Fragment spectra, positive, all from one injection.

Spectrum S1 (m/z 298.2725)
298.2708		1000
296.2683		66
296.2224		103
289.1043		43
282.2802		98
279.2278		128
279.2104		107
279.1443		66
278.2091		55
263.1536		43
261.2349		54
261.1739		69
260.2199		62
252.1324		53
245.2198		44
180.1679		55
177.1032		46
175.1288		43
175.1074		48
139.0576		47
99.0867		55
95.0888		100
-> Best ion formula, uncertain: C18H36NO2+. Elutes at 267 s.

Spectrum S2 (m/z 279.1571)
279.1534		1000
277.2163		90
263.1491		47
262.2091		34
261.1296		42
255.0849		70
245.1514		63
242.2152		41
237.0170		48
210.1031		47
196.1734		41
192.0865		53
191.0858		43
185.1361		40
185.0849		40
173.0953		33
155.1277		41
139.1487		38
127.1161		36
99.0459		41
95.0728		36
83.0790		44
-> Fragments with one fitting formula: 139.1487 C10H19+, 99.0459 C5H7O2+. Elutes at 229 s.

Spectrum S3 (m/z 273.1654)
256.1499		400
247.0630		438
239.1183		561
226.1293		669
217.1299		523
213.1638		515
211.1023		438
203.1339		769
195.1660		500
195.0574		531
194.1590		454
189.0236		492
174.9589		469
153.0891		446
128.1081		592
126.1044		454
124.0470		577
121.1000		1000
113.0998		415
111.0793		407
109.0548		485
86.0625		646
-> No annotation. Elutes at 170 s.

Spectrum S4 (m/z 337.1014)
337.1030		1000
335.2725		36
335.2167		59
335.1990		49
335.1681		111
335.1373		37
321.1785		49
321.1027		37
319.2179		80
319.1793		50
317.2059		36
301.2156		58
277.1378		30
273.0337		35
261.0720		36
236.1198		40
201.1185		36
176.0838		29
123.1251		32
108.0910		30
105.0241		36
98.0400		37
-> Best ion formula, uncertain: C18H18NaO5+. This ion alone may not settle the call. Elutes at 246 s.

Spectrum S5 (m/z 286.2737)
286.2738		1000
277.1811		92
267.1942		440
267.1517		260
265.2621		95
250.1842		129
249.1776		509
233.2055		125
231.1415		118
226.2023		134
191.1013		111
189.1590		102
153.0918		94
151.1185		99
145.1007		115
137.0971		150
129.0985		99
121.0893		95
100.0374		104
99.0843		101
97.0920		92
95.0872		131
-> No confident match or formula. Elutes at 271 s.

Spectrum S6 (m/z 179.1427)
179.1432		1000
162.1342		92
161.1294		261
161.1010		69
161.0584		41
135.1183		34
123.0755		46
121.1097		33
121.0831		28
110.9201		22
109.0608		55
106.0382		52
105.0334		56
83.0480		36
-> Best ion formula, uncertain: C12H19O+. Elutes at 234 s.

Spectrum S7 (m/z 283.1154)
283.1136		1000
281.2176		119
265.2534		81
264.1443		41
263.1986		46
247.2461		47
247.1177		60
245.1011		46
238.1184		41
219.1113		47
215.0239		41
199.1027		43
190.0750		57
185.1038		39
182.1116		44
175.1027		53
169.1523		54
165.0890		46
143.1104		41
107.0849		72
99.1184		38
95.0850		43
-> Precursor loses C6H8O6 to 107.0849. Fragments with one fitting formula: 99.1184 C7H15+. Elutes at 214 s.

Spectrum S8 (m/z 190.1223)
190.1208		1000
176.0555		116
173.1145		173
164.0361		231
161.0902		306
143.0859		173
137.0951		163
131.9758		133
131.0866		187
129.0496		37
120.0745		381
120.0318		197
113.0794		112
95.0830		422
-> Best ion formula, uncertain: C12H16NO+. This ion alone may not settle the call. Elutes at 177 s.

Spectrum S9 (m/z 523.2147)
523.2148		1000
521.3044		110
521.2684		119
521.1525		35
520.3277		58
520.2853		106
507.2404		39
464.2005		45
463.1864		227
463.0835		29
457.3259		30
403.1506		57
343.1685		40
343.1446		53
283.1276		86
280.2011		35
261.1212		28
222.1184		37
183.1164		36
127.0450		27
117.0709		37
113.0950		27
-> No annotation. Elutes at 268 s.

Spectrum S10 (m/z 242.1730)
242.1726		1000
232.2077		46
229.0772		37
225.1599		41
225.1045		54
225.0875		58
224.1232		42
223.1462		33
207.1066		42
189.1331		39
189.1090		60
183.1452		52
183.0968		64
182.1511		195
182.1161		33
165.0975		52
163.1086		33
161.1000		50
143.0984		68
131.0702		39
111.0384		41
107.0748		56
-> Precursor loses C2H4O2 to 182.1511. Elutes at 192 s.

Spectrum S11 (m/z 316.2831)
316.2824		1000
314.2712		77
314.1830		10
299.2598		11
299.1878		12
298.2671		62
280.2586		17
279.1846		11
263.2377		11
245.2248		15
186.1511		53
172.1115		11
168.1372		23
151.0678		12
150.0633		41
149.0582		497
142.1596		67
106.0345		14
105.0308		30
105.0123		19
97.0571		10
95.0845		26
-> Best ion formula, uncertain: C18H38NO3+. Elutes at 258 s.

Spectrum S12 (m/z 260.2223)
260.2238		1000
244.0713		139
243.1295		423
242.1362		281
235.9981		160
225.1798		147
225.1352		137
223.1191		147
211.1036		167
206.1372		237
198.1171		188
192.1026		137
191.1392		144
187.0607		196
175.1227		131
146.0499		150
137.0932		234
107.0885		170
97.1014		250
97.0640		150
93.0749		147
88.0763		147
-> Fragments with one fitting formula: 97.1014 C7H13+, 88.0763 C4H10NO+. Elutes at 170 s.

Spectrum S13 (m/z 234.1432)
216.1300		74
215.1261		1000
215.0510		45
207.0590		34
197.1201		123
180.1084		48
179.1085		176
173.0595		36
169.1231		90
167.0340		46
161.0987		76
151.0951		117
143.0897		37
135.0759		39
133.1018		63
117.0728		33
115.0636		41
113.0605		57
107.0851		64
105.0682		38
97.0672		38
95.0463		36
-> Best ion formula, uncertain: C11H21O5+. What was isolated is the M+1 isotope of that ion. Confidence 0.52. Elutes at 183 s.

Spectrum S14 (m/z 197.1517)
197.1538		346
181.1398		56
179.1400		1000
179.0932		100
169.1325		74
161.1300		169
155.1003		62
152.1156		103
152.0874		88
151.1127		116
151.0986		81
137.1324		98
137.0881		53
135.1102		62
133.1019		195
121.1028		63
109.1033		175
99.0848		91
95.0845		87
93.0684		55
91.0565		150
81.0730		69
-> Best ion formula, uncertain: C12H21O2+. Elutes at 230 s.

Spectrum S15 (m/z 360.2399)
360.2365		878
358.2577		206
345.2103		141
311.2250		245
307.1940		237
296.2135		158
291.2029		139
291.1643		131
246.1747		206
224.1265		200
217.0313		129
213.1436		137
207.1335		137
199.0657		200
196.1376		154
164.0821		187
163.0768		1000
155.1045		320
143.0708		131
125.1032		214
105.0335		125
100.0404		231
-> Fragments with one fitting formula: 100.0404 C4H6NO2+. Elutes at 222 s.

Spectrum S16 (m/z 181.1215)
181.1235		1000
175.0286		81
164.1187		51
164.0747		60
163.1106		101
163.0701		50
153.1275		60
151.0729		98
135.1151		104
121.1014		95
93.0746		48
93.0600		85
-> Likely formula C11H16O2 ([M+H]+, ion C11H17O2+). Elutes at 191 s.

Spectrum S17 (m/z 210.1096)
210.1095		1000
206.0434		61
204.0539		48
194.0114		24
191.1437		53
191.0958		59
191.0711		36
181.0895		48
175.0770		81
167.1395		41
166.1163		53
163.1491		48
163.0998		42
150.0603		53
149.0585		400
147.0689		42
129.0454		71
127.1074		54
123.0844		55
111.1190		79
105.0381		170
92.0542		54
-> Best ion formula, uncertain: C9H17NNaO3+. This ion alone may not settle the call. Elutes at 152 s.

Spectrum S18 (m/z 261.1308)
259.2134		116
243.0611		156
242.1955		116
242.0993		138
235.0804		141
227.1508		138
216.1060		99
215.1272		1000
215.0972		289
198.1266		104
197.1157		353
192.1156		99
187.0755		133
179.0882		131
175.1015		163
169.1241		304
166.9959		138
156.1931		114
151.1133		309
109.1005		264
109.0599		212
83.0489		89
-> Precursor loses CH2O2 to 215.1272, CH2O2 + H2O to 197.1157. Fragments with one fitting formula: 169.1241 C10H17O2+, 151.1133 C10H15O+. Tentative formulas, best first: C12H21O6+ (score 0.40, explains 44%). Elutes at 214 s.

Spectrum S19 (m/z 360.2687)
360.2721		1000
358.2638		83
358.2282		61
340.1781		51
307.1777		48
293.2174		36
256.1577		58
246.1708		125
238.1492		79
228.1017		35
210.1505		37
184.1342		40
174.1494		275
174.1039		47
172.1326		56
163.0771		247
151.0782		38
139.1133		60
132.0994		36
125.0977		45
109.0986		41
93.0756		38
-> Fragments with one fitting formula: 139.1133 C9H15O+, 125.0977 C8H13O+. Elutes at 219 s.

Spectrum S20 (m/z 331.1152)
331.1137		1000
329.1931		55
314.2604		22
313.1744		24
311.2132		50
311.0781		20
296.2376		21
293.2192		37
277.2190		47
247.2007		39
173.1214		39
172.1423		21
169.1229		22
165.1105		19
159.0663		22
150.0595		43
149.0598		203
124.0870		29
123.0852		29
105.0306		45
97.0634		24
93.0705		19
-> Fragments with one fitting formula: 172.1423 C8H18N3O+, 93.0705 C7H9+. Elutes at 256 s.

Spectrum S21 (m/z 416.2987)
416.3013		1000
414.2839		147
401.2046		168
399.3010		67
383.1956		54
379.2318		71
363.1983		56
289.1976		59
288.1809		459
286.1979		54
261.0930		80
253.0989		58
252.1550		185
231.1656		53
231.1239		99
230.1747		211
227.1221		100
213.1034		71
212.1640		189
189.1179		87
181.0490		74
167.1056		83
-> Tentative formulas, best first: C22H42NO6+ (score 0.41, explains 61%). Elutes at 243 s.

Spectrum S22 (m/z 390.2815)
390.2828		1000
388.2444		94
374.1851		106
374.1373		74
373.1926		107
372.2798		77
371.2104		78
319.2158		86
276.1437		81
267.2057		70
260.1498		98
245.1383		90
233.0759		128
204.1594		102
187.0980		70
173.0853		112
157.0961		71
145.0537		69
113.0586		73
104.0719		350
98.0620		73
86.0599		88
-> Fragments with one fitting formula: 104.0719 C4H10NO2+, 86.0599 C4H8NO+. Elutes at 217 s.

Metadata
Source given for the study: environmental samples
Mass spectrometer: maXis
Study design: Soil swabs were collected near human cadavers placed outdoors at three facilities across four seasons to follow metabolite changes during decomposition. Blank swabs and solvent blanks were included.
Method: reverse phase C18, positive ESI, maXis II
Setting: temperate forest facility
Treatment: cadaver decomposition
Material: soil swab near human cadaver
Data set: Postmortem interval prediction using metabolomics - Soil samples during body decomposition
